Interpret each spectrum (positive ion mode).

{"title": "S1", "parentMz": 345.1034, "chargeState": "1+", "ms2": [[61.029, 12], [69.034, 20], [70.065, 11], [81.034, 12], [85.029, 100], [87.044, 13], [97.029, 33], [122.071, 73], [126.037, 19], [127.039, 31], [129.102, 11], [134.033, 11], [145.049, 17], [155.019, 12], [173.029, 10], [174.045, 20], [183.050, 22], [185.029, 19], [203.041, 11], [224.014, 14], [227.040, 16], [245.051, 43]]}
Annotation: Mass differences fit C6H10O5 to 183.050. Low-mass fragments fit 129.102 C6H13N2O+, 127.039 C6H7O3+, 122.071 C6H8N3+, 97.029 C5H5O2+, 87.044 C4H7O2+, 85.029 C4H5O2+, 81.034 C5H5O+, 70.065 C4H8N+, 69.034 C4H5O+, 61.029 C2H5O2+. Retention time: 15 s.

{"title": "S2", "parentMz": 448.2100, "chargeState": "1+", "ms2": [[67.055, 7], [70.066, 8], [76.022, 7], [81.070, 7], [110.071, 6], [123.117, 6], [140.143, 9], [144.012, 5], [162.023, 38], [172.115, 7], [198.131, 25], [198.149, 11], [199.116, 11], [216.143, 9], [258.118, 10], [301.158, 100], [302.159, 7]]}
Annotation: Tentatively CCCCCCC(CC=O)SCC(NC(=O)CCC(N)C(=O)O)C(=O)NCC(=O)O or a related isomer (C19H33N3O7S, [M+H]+). Class: Carboxylic acids and derivatives. (p = 0.50). Retention time: 216 s.
Assigned peaks: 67.055 = C5H7+; 70.066 = C4H8N+; 76.022 = C2H6NS+; 81.070 = C6H9+; 110.071 = C5H8N3+; 123.117 = C9H15+; 140.143 = C9H18N+; 144.012 = C5H6NO2S+; 162.023 = C5H8NO3S+; 172.115 = C9H18NS+; 198.131 = C11H20NS+; 198.149 = C11H20NO2+; 199.116 = C11H19OS+; 301.158 = C14H25N2O3S+
Candidates for C19H33N3O7S [M+H]+, with the chance of each: CCCCCCC(CC=O)SCC(NC(=O)CCC(N)C(=O)O)C(=O)NCC(=O)O 0.42; CCCCCCCC(C=O)SCC(NC(=O)CCC(N)C(=O)O)C(=O)NCC(=O)O (in silico) 0.04; none of these 0.54

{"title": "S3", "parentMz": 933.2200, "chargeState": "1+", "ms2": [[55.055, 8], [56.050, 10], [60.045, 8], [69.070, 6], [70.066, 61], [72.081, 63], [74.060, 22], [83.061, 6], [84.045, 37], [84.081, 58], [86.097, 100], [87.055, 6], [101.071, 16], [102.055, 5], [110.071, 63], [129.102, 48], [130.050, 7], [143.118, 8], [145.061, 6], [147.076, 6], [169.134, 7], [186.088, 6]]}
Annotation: Low-mass fragments fit 169.134 C9H17N2O+, 147.076 C5H11N2O3+, 145.061 C5H9N2O3+, 143.118 C7H15N2O+, 130.050 C5H8NO3+, 129.102 C6H13N2O+, 110.071 C5H8N3+, 101.071 C4H9N2O+, 87.055 C3H7N2O+, 86.097 C5H12N+, 84.081 C5H10N+, 84.045 C4H6NO+, 83.061 C4H7N2+, 74.060 C3H8NO+, 72.081 C4H10N+, 70.066 C4H8N+, 69.070 C5H9+, 60.045 C2H6NO+, 56.050 C3H6N+, 55.055 C4H7+. Retention time: 220 s.

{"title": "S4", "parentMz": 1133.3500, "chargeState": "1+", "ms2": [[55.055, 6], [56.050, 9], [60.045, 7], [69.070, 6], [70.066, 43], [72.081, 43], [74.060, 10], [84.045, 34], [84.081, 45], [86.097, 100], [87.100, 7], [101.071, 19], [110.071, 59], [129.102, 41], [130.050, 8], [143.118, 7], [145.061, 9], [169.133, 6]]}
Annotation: Low-mass fragments fit 169.133 C9H17N2O+, 145.061 C5H9N2O3+, 143.118 C7H15N2O+, 130.050 C5H8NO3+, 129.102 C6H13N2O+, 110.071 C5H8N3+, 101.071 C4H9N2O+, 86.097 C5H12N+, 84.081 C5H10N+, 84.045 C4H6NO+, 74.060 C3H8NO+, 72.081 C4H10N+, 70.066 C4H8N+, 69.070 C5H9+, 60.045 C2H6NO+, 56.050 C3H6N+, 55.055 C4H7+. Retention time: 220 s.

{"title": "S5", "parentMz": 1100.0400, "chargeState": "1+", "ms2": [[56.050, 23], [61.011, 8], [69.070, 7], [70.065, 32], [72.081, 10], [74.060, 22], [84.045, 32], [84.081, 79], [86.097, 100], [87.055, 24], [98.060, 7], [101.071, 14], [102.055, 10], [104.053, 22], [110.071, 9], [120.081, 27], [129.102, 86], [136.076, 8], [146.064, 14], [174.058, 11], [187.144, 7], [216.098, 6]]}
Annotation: Low-mass fragments fit 136.076 C8H10NO+, 129.102 C6H13N2O+, 120.081 C8H10N+, 110.071 C5H8N3+, 102.055 C4H8NO2+, 101.071 C4H9N2O+, 98.060 C5H8NO+, 87.055 C3H7N2O+, 86.097 C5H12N+, 84.081 C5H10N+, 84.045 C4H6NO+, 74.060 C3H8NO+, 72.081 C4H10N+, 70.065 C4H8N+, 69.070 C5H9+, 56.050 C3H6N+. Retention time: 242 s.

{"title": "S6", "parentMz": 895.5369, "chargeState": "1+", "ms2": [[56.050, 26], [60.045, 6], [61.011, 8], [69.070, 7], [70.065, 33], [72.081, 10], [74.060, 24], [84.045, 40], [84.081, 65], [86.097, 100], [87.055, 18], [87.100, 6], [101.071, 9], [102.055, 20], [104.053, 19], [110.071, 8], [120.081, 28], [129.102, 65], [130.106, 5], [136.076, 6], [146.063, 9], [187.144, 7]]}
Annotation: Low-mass fragments fit 136.076 C8H10NO+, 129.102 C6H13N2O+, 120.081 C8H10N+, 110.071 C5H8N3+, 102.055 C4H8NO2+, 101.071 C4H9N2O+, 87.055 C3H7N2O+, 86.097 C5H12N+, 84.081 C5H10N+, 84.045 C4H6NO+, 74.060 C3H8NO+, 72.081 C4H10N+, 70.065 C4H8N+, 69.070 C5H9+, 60.045 C2H6NO+, 56.050 C3H6N+. Retention time: 243 s.

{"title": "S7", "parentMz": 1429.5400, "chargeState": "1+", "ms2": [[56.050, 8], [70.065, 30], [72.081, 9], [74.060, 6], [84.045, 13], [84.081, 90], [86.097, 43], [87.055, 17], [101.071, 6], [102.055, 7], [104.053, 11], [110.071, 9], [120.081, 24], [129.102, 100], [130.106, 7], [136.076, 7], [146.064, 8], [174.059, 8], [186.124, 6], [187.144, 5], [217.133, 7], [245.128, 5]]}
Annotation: Low-mass fragments fit 136.076 C8H10NO+, 129.102 C6H13N2O+, 120.081 C8H10N+, 110.071 C5H8N3+, 102.055 C4H8NO2+, 101.071 C4H9N2O+, 87.055 C3H7N2O+, 86.097 C5H12N+, 84.081 C5H10N+, 84.045 C4H6NO+, 74.060 C3H8NO+, 72.081 C4H10N+, 70.065 C4H8N+, 56.050 C3H6N+. Retention time: 245 s.

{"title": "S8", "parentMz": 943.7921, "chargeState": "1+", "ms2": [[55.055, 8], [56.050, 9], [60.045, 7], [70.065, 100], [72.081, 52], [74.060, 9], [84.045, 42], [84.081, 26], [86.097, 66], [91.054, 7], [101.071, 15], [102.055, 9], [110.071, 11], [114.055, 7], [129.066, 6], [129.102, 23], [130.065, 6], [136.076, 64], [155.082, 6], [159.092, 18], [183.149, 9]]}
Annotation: Low-mass fragments fit 159.092 C10H11N2+, 155.082 C7H11N2O2+, 136.076 C8H10NO+, 130.065 C9H8N+, 129.102 C6H13N2O+, 129.066 C5H9N2O2+, 114.055 C5H8NO2+, 110.071 C5H8N3+, 102.055 C4H8NO2+, 101.071 C4H9N2O+, 91.054 C7H7+, 86.097 C5H12N+, 84.081 C5H10N+, 84.045 C4H6NO+, 74.060 C3H8NO+, 72.081 C4H10N+, 70.065 C4H8N+, 60.045 C2H6NO+, 56.050 C3H6N+, 55.055 C4H7+. Retention time: 247 s.

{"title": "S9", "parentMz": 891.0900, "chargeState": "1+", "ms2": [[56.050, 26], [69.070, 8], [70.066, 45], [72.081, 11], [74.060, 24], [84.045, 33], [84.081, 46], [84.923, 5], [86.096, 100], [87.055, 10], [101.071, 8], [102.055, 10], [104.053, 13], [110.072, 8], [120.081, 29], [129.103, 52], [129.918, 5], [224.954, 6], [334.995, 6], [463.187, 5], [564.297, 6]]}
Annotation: Low-mass fragments fit 129.103 C6H13N2O+, 120.081 C8H10N+, 110.072 C5H8N3+, 102.055 C4H8NO2+, 101.071 C4H9N2O+, 87.055 C3H7N2O+, 86.096 C5H12N+, 84.081 C5H10N+, 84.045 C4H6NO+, 74.060 C3H8NO+, 72.081 C4H10N+, 70.066 C4H8N+, 69.070 C5H9+, 56.050 C3H6N+. Retention time: 252 s.

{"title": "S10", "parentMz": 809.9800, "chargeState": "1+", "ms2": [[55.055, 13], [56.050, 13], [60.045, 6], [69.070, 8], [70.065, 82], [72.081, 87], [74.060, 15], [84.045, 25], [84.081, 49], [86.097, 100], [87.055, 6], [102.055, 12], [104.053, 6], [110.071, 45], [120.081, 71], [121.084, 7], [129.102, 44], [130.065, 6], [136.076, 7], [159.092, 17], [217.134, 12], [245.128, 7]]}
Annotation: Low-mass fragments fit 159.092 C10H11N2+, 136.076 C8H10NO+, 130.065 C9H8N+, 129.102 C6H13N2O+, 120.081 C8H10N+, 110.071 C5H8N3+, 102.055 C4H8NO2+, 87.055 C3H7N2O+, 86.097 C5H12N+, 84.081 C5H10N+, 84.045 C4H6NO+, 74.060 C3H8NO+, 72.081 C4H10N+, 70.065 C4H8N+, 69.070 C5H9+, 60.045 C2H6NO+, 56.050 C3H6N+, 55.055 C4H7+. Retention time: 271 s.

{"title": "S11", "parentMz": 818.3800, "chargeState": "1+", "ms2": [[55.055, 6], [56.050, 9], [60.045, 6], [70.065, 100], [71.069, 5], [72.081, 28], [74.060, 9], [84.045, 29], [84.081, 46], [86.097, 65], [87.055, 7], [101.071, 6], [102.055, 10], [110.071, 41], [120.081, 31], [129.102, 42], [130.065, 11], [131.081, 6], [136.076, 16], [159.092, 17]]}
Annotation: Low-mass fragments fit 159.092 C10H11N2+, 136.076 C8H10NO+, 131.081 C5H11N2O2+, 130.065 C9H8N+, 129.102 C6H13N2O+, 120.081 C8H10N+, 110.071 C5H8N3+, 102.055 C4H8NO2+, 101.071 C4H9N2O+, 87.055 C3H7N2O+, 86.097 C5H12N+, 84.081 C5H10N+, 84.045 C4H6NO+, 74.060 C3H8NO+, 72.081 C4H10N+, 70.065 C4H8N+, 60.045 C2H6NO+, 56.050 C3H6N+, 55.055 C4H7+. Retention time: 273 s.

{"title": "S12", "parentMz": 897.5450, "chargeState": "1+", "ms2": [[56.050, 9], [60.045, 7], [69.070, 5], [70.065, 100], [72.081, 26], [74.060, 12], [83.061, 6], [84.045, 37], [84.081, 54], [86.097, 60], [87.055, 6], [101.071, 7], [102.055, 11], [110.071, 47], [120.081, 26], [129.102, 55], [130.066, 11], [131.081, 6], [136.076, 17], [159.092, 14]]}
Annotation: Low-mass fragments fit 159.092 C10H11N2+, 136.076 C8H10NO+, 131.081 C5H11N2O2+, 130.066 C9H8N+, 129.102 C6H13N2O+, 120.081 C8H10N+, 110.071 C5H8N3+, 102.055 C4H8NO2+, 101.071 C4H9N2O+, 87.055 C3H7N2O+, 86.097 C5H12N+, 84.081 C5H10N+, 84.045 C4H6NO+, 83.061 C4H7N2+, 74.060 C3H8NO+, 72.081 C4H10N+, 70.065 C4H8N+, 60.045 C2H6NO+, 56.050 C3H6N+. Retention time: 275 s.

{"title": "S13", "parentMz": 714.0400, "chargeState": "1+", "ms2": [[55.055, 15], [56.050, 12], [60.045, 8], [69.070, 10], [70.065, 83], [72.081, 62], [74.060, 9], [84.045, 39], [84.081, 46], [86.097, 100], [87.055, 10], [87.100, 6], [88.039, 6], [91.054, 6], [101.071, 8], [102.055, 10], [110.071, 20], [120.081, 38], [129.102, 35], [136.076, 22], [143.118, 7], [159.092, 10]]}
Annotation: Low-mass fragments fit 159.092 C10H11N2+, 143.118 C7H15N2O+, 136.076 C8H10NO+, 129.102 C6H13N2O+, 120.081 C8H10N+, 110.071 C5H8N3+, 102.055 C4H8NO2+, 101.071 C4H9N2O+, 91.054 C7H7+, 88.039 C3H6NO2+, 87.055 C3H7N2O+, 86.097 C5H12N+, 84.081 C5H10N+, 84.045 C4H6NO+, 74.060 C3H8NO+, 72.081 C4H10N+, 70.065 C4H8N+, 69.070 C5H9+, 60.045 C2H6NO+, 56.050 C3H6N+, 55.055 C4H7+. Retention time: 279 s.

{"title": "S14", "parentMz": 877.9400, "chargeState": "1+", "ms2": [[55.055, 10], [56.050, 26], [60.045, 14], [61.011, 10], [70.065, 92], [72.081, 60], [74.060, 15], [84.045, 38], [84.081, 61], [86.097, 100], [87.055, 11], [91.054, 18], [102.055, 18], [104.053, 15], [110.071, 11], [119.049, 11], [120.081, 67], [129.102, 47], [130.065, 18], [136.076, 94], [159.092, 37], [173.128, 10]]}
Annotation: Low-mass fragments fit 173.128 C8H17N2O2+, 159.092 C10H11N2+, 136.076 C8H10NO+, 130.065 C9H8N+, 129.102 C6H13N2O+, 120.081 C8H10N+, 110.071 C5H8N3+, 102.055 C4H8NO2+, 91.054 C7H7+, 87.055 C3H7N2O+, 86.097 C5H12N+, 84.081 C5H10N+, 84.045 C4H6NO+, 74.060 C3H8NO+, 72.081 C4H10N+, 70.065 C4H8N+, 60.045 C2H6NO+, 56.050 C3H6N+, 55.055 C4H7+. Retention time: 284 s.

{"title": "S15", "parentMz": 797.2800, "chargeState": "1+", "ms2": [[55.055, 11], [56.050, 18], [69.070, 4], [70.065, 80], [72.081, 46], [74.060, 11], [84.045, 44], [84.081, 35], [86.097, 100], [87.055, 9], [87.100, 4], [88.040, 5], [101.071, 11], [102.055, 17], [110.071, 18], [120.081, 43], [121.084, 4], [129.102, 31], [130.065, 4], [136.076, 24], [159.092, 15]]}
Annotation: Low-mass fragments fit 159.092 C10H11N2+, 136.076 C8H10NO+, 129.102 C6H13N2O+, 120.081 C8H10N+, 110.071 C5H8N3+, 102.055 C4H8NO2+, 101.071 C4H9N2O+, 87.055 C3H7N2O+, 86.097 C5H12N+, 84.081 C5H10N+, 84.045 C4H6NO+, 74.060 C3H8NO+, 72.081 C4H10N+, 70.065 C4H8N+, 56.050 C3H6N+, 55.055 C4H7+. Retention time: 289 s.

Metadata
Source: Mus musculus
Instrument: Q Exactive
Preparation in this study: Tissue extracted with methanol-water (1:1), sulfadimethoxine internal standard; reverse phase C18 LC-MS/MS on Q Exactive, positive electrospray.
Sample metadata: method: reverse phase C18, positive ESI, Q Exactive; extract: methanol-water (1:1); material: pancreas
Data set: ABX 3D Mouse Plates 1-16
Tags: 3DMouse
